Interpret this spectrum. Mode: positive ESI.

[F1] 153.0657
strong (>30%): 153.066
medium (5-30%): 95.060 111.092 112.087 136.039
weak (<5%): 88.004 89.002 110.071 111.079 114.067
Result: C7H9N2O2+; most likely C7H8N2O2 as [M+H]+. No structure assigned. tR 687 s.

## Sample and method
Species: Homo sapiens
Instrument: Q Exactive
Preparation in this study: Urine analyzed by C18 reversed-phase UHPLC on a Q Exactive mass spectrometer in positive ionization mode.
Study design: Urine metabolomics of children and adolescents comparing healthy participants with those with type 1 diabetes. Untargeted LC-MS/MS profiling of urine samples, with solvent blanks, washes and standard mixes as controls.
Material: urine
Method: C18 RP-UHPLC positive mode, Q Exactive
Clinical group: type 1 diabetes
Data set: SEED Grants - - Urine
Keywords: GNPS, Urine, SEED Grants, Metabolomics
MassIVE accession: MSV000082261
